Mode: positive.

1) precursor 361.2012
107.086 45 C8H11+
109.101 51 C8H13+
119.086 42 C9H11+
150.136 41
173.133 63 C13H17+ loss of C8H12O5
174.136 88
252.168 100
269.154 61 C18H21O2+ loss of C3H8O3
329.175 73 C20H25O4+ loss of CH4O
361.198 85 C21H29O5+ (precursor)
ID: The ion is C21H29O5+. Confidence 0.97. Observed at 606 s.

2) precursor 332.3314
91.054 41 C7H7+
240.269 26 C16H34N+ loss of C7H8
332.331 100 C23H42N+ (precursor)
ID: Benzyl-dimethyl-tetradecylammonium, CCCCCCCCCCCCCC[N+](C)(C)Cc1ccccc1 or a close isomer (C23H42N, [M]+). Class: Benzene and substituted derivatives. Confidence 0.97. Observed at 606 s.
Structure candidates for C23H42N [M]+, most likely first: Benzyl-dimethyl-tetradecylammonium, CCCCCCCCCCCCCC[N+](C)(C)Cc1ccccc1 0.97; something else 0.03

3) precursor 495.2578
107.086 4 C8H11+
166.069 38 C9H12NS+
194.084 12 C13H10N2+•
211.136 8
227.064 100 C13H11N2S+
269.111 62 C16H17N2S+
285.127 6
286.134 12 C19H16N3+
328.181 15 C22H22N3+ loss of C9H13NS
495.258 22 C31H35N4S+ (precursor)
ID: Ion formula probably C31H35N4S+. Confidence 0.75. Observed at 608 s.

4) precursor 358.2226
161.133 25 C12H17+ loss of C6H15NO6
217.123 25
221.133 25
221.154 34 C14H21O2+ loss of C4H11NO4
231.138 28 C15H19O2+ loss of C3H13NO4
249.149 30 C15H21O3+ loss of C3H11NO3
277.144 28 C16H21O4+ loss of C2H11NO2
281.177 58
309.172 100
341.199 29
ID: Ion C18H32NO6+, likely [M+NH4]+ of C18H28O6; structure open. Confidence 0.97. Observed at 609 s.

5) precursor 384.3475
81.070 2
95.086 3
102.091 22 C5H12NO+
243.138 3
275.165 3
283.264 100 C18H35O2+ loss of C5H11NO
303.160 4
309.279 9 C20H37O2+ loss of C3H9NO
335.185 3
384.348 17 C23H46NO3+ (precursor)
ID: Ion formula probably C23H46NO3+. Confidence 0.85. Observed at 609 s.
Structure candidates for C23H45NO3 [M+H]+, most likely first: 2-[2-hydroxyethyl(methyl)amino]ethyl (Z)-octadec-9-enoate, CCCCCCCCC=CCCCCCCCC(=O)OCCN(C)CCO 0.10; Serinolamide A, CCCCCCCCCCCCCC=CCCC(=O)N(C)C(CO)COC 0.03; something else 0.87

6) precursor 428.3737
81.070 8 C6H9+
83.086 6 C6H11+
95.086 9 C7H11+
99.044 7 C5H7O2+
107.086 5 C8H11+
109.101 6 C8H13+
121.101 11 C9H13+
135.117 6 C10H15+
309.279 100 C20H37O2+ loss of C5H13NO2
428.374 46 C25H50NO4+ (precursor)
ID: Ion C25H50NO4+, likely [M]+ of C25H50NO4; structure open. Confidence 0.86. Observed at 610 s.

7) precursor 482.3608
104.107 100 C5H14NO+
107.086 17 C8H11+
119.086 15 C9H11+
133.101 15 C10H13+
135.081 15 C9H11O+
225.043 23
299.062 25
341.175 16
373.201 16
433.222 20
ID: Probably PC O-16:0, C24H52NO6P, as [M+H]+. This scan alone may not settle the call. Confidence 0.71. Observed at 611 s.

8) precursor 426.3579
81.070 9 C6H9+
95.086 10 C7H11+
211.112 11
225.128 8
267.138 10
285.149 9
309.279 100 C20H37O2+ loss of C5H11NO2
327.160 10
377.196 8
426.358 36 C25H48NO4+ (precursor)
ID: The ion is C25H48NO4+. This scan alone may not settle the call. Confidence 0.97. Observed at 613 s.

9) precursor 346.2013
195.117 2
223.112 44
233.154 2
237.128 6 C17H17O+ loss of C3H11NO3
255.138 3
265.122 100 C18H17O2+ loss of C2H11NO2
269.153 4 C18H21O2+ loss of C2H7NO2
297.149 55 C19H21O3+ loss of CH7NO
311.164 2
346.206 2 C20H28NO4+ (precursor)
ID: Ion C20H28NO4+, likely [M+NH4]+ of C20H24O4; structure open. Confidence 0.90. Observed at 614 s.

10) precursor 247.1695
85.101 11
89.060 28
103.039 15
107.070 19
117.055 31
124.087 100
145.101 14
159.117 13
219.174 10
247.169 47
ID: The ion is C16H23O2+. Observed at 615 s.

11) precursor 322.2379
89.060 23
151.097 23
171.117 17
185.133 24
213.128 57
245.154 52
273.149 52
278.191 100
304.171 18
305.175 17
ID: Ion C19H32NO3+, likely [M+NH4]+ of C19H28O3; structure open. Some main peaks are unassigned, so the spectrum may be mixed. Observed at 617 s.

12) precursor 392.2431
149.023 21 C8H5O3+
150.027 11
233.133 40
237.128 38
251.143 19
269.154 12
279.138 100 C19H19O2+ loss of C3H15NO3
283.169 13 C19H23O2+ loss of C3H11NO3
311.165 30 C20H23O3+ loss of C2H11NO2
343.191 82 C21H27O4+ loss of CH7NO
ID: Ion C22H34NO5+, likely [M+NH4]+ of C22H30O5; structure open. Confidence 0.89. Observed at 618 s.

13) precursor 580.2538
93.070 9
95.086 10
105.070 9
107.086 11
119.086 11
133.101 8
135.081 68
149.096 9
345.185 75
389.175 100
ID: Ranked ion formulas (unconfirmed): C32H38NO9+, score 0.51. Under C32H38NO9+: assigned ions: 389.175 C25H25O4+, 345.185 C24H25O2+, 149.096 C10H13O+, 135.081 C9H11O+, 133.101 C10H13+, 119.086 C9H11+, 107.086 C8H11+, 105.070 C8H9+, 95.086 C7H11+, 93.070 C7H9+. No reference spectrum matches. Observed at 619 s.

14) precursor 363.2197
85.101 29 C6H13+
105.001 90 C3H5O2S+
111.044 100 C6H7O2+
112.048 46
115.075 40 C6H11O2+
129.055 43 C6H9O3+
143.070 45 C7H11O3+
144.074 32
154.131 28
161.081 42 C7H13O4+
ID: Ion C18H35O5S+, likely [M+H]+ of C18H34O5S; structure open. This scan alone may not settle the call. Confidence 0.79. Observed at 619 s.

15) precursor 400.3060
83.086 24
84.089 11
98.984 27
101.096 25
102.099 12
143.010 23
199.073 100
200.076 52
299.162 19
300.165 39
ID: The ion is C22H42NO5+. This scan alone may not settle the call. Some main peaks are unassigned, so the spectrum may be mixed. Observed at 619 s.

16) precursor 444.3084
83.086 17 C6H11+
98.984 9 H4O4P+
101.096 19 C6H13O+
125.000 4
143.010 11 C2H8O5P+
199.073 100 C6H16O5P+
225.089 3
243.099 3
299.162 77 C12H28O6P+ loss of C8H19NO
399.251 42 C18H40O7P+ loss of C2H7N
ID: Ion C20H47NO7P+, likely [M+NH4]+ of C20H43O7P; structure open. Confidence 0.85. Observed at 620 s.
Structure candidates for C20H43O7P [M+NH4]+, most likely first: CCCCCCOCCOP(=O)(OCCOCCCC)OCCOCCCC (in silico) 0.10; something else 0.90

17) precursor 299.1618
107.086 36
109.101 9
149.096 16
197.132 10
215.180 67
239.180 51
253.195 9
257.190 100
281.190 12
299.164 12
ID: Ion formula probably C12H28O6P+. This spectrum alone may not be enough to confirm it. Some main peaks are unassigned, so the spectrum may be mixed. Observed at 621 s.

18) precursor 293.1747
107.086 4 C8H11+ loss of C9H14O4
173.096 4 C12H13O+ loss of C5H12O3
181.050 8 C9H9O4+ loss of C8H16
191.107 8 C12H15O2+ loss of C5H10O2
209.117 10 C12H17O3+ loss of C5H8O
219.102 5 C13H15O3+ loss of C4H10O
237.112 41 C13H17O4+ loss of C4H8
251.128 7 C14H19O4+ loss of C3H6
261.185 4
293.175 100 C17H25O4+ (precursor)
ID: The ion is C17H25O4+. This scan alone may not settle the call. Confidence 0.97. Observed at 621 s.

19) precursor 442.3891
81.070 7 C6H9+
83.086 6 C6H11+
95.086 7 C7H11+
97.101 5 C7H13+
107.086 4 C8H11+
109.101 6 C8H13+
121.101 5 C9H13+
309.279 100 C20H37O2+ loss of C6H15NO2
325.330 11
442.389 33 C26H52NO4+ (precursor)
ID: Ion formula probably C26H52NO4+. Confidence 0.84. Observed at 621 s.

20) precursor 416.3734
88.076 7 C4H10NO+
95.086 8 C7H11+
107.086 8 C8H11+
109.101 7 C8H13+
114.092 13 C6H12NO+
132.102 100 C6H14NO2+
133.101 7 C10H13+
283.263 9 C18H35O2+ loss of C6H15NO2
311.295 73 C20H39O2+ loss of C4H11NO2
416.374 79 C24H50NO4+ (precursor)
ID: [M+H]+ of C24H49NO4; a weak lead is CCCCCCCCCCCCCCCCCC(=O)OCCN(CCO)CCO or something close to it. Class: Fatty Acyls. Confidence 0.59. Observed at 622 s.
Structure candidates for C24H49NO4 [M+H]+, most likely first: CCCCCCCCCCCCCCCCCC(=O)OCCN(CCO)CCO 0.59; something else 0.41

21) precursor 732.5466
87.044 12 C4H7O2+
89.060 100 C4H9O2+
95.049 6 C6H7O+
107.086 6 C8H11+
131.070 5 C6H11O3+
133.086 70 C6H13O3+
135.081 6 C9H11O+
177.112 19 C8H17O4+
184.073 9
547.331 10
ID: [M+NH4]+ of C36H74O13; a weak lead is CCCCCCCCCCCCOCCOCCOCCOCCOCCOCCOCCOCCOCCOCCOCCOCCO or something close to it. Class: Organooxygen compounds. Confidence 0.55. Observed at 623 s.
Structure candidates for C36H74O13 [M+NH4]+, most likely first: CCCCCCCCCCCCOCCOCCOCCOCCOCCOCCOCCOCCOCCOCCOCCOCCO 0.55; CCCCCCCCCCCCC(O)COCCOCCOCCOCCOCCOCCOCCOCCOCCOCCOCCO 0.03; something else 0.42

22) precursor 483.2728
81.070 19 C6H9+
93.070 13 C7H9+
95.086 20 C7H11+
107.086 18 C8H11+
121.101 15 C9H13+
135.080 13 C9H11O+
155.010 13 C3H8O5P+
226.181 22
284.267 31
311.258 100 C19H35O3+ loss of C3H9O6P
ID: Ion C22H44O9P+, likely [M+H]+ of C22H43O9P; structure open. This scan alone may not settle the call. Confidence 0.82. Observed at 624 s.

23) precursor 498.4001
85.101 47 C6H13+
89.060 100 C4H9O2+
107.086 25 C8H11+
109.101 19 C8H13+
119.086 28 C9H11+
121.101 19 C9H13+
133.086 70 C6H13O3+
135.080 20 C9H11O+
403.228 42
463.247 25
ID: Ion C25H56NO8+, likely [M+NH4]+ of C25H52O8; structure open. Class: Organooxygen compounds. This scan alone may not settle the call. Confidence 0.92. Observed at 625 s.
Structure candidates for C25H52O8 [M+NH4]+, most likely first: CCCCCCCCCCCOCCOCCOCCOCCOCCOCCOCCO 0.34; something else 0.66

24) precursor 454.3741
85.101 38 C6H13+
89.060 100 C4H9O2+
109.101 9 C8H13+
131.107 11 C7H15O2+
133.086 28 C6H13O3+
159.117 9 C12H15+
177.113 12 C8H17O4+
229.216 17 C14H29O2+
283.176 11 C12H27O7+ loss of C11H25N
437.346 10
ID: [M+NH4]+ of C23H48O7; a weak lead is CCCCCCCCCCCOCCOCCOCCOCCOCCOCCO or something close to it. Class: Organooxygen compounds. This scan alone may not settle the call. Confidence 0.50. Observed at 626 s.

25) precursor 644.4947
87.044 8 C4H7O2+
89.060 100 C4H9O2+
107.085 3
121.101 3
131.070 4
133.086 76 C6H13O3+
177.112 20 C8H17O4+
221.138 5 C10H21O5+
283.174 3
459.281 20 C20H43O11+ loss of C12H27N
ID: Ion C32H70NO11+, likely [M+NH4]+ of C32H66O11; structure open. Class: Organooxygen compounds. Confidence 0.88. Observed at 626 s.
Structure candidates for C32H66O11 [M+NH4]+, most likely first: CCCCCCCCCCCCOCCOCCOCCOCCOCCOCCOCCOCCOCCOCCO 0.37; CC(C)CC(C)CC(CC(C)C)OCCOCCOCCOCCOCCOCCOCCOCCOCCOCCO 0.06; CCCCCCCCCCC(C)OCCOCCOCCOCCOCCOCCOCCOCCOCCOCCO (in silico) 0.04; something else 0.53

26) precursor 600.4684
87.044 5 C4H7O2+
89.060 100 C4H9O2+
131.071 3
133.086 72 C6H13O3+
177.112 18 C8H17O4+
221.138 3
283.176 2
327.201 3
371.228 2
415.254 29 C18H39O10+ loss of C12H27N
ID: [M+NH4]+ of C30H62O10; probably Polidocanol, CCCCCCCCCCCCOCCOCCOCCOCCOCCOCCOCCOCCOCCO or a near isomer. Class: Organooxygen compounds. Confidence 0.86. Observed at 627 s.
Structure candidates for C30H62O10 [M+NH4]+, most likely first: Polidocanol, CCCCCCCCCCCCOCCOCCOCCOCCOCCOCCOCCOCCOCCO 0.86; something else 0.14

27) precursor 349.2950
83.086 8 C6H11+
85.101 52 C6H13+
87.044 9 C4H7O2+
87.081 5 C5H11O+
89.060 100
103.075 6 C5H11O2+
107.086 7 C8H11+
131.107 9 C7H15O2+
149.096 20 C10H13O+
257.190 5
ID: Ion C19H41O5+, likely [M+H]+ of C19H40O5; structure open. Class: Organooxygen compounds. Confidence 0.95. Observed at 628 s.
Structure candidates for C19H40O5 [M+H]+, most likely first: CCCCCCCCCCOCCOCCOCCOCC(C)O (in silico) 0.08; CCCCCCCCCCOCC(C)OCCOCCOCCO (in silico) 0.03; CCCCCCCCCCOCCOCCOCCOCCCO (in silico) 0.03; something else 0.86

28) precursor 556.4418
87.044 5 C4H7O2+
89.060 100 C4H9O2+
133.086 76 C6H13O3+
177.112 22 C8H17O4+
199.133 5 C11H19O3+
221.138 4
283.175 5 C12H27O7+
283.263 6 C18H35O2+
327.201 4
371.228 38 C16H35O9+ loss of C12H27N
ID: [M+NH4]+ of C28H58O9; probably Octaethylene glycol monododecyl ether, CCCCCCCCCCCCOCCOCCOCCOCCOCCOCCOCCOCCO or a near isomer. Class: Organooxygen compounds. Confidence 0.74. Observed at 628 s.
Structure candidates for C28H58O9 [M+NH4]+, most likely first: Octaethylene glycol monododecyl ether, CCCCCCCCCCCCOCCOCCOCCOCCOCCOCCOCCOCCO 0.74; something else 0.26

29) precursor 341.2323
115.039 63 C5H7O3+
137.060 39 C8H9O2+
165.055 32 C9H9O3+ loss of C10H24O2
193.123 78 C12H17O2+ loss of C7H16O3
212.165 52
221.117 53
253.143 66 C14H21O4+ loss of C5H12O
281.212 100 C17H29O3+ loss of C2H4O2
309.210 43
313.322 56
ID: Ion C19H33O5+, likely [M+H]+ of C19H32O5; structure open. Confidence 0.72. Observed at 630 s.

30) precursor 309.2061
81.070 43 C6H9+
95.086 48 C7H11+
115.039 61 C5H7O3+ loss of C13H22O
133.101 53 C10H13+ loss of C8H16O4
137.060 100 C8H9O2+ loss of C10H20O2
161.096 39 C11H13O+ loss of C7H16O3
179.107 40 C11H15O2+ loss of C7H14O2
193.123 95 C12H17O2+ loss of C6H12O2
221.116 46
277.181 83
ID: Ion C18H29O4+, likely [M+H]+ of C18H28O4; structure open. Confidence 0.71. Observed at 630 s.

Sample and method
Source given for the study: Ocean Environmental Samples
Acquired on: Q Exactive
This injection: method: Q Exactive
Dataset: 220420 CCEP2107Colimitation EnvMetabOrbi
